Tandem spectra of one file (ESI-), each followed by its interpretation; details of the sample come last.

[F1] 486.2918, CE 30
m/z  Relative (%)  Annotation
88.039  27  C3H6NO2-
183.112  6  C9H15N2O2-
200.139  56  C9H18N3O2-
201.124  10  C9H17N2O3-
214.155  7
258.145  6
442.265  100  C20H36N5O6- (loss of C2H4O)
486.293  15  C22H40N5O7- precursor
-> Best ion formula, uncertain: C22H40N5O7-. Elutes at 431 s.

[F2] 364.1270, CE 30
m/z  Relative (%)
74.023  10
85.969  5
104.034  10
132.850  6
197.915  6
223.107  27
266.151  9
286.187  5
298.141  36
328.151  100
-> Best ion formula, uncertain: C14H23ClN3O6-. This ion alone may not settle the call. Elutes at 442 s.

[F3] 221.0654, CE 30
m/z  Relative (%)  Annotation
59.012  100
67.073  4
71.012  9  C3H3O2-
72.992  5  C2HO3-
83.012  5  C4H3O2-
85.028  23  C4H5O2-
89.023  20  C3H5O3-
92.872  4
131.034  24  C5H7O4- (loss of C3H6O3)
143.033  5  C6H7O4- (loss of C2H6O3)
161.044  90  C6H9O5- (loss of C2H4O2)
221.066  33  C8H13O7- precursor
-> Ion formula C8H13O7-; adduct and structure open. Elutes at 462 s.

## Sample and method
Organism or sample type: Homo sapiens
Mass spectrometer: Thermo Q Exactive Plus Orbitrap
Study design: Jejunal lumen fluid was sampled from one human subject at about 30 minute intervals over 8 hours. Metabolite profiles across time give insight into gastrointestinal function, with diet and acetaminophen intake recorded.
Method: HILIC, negative mode
Time: time point 10
Material: jejunum lumen supernatant
Sample metadata: factor: Time point 10
Project: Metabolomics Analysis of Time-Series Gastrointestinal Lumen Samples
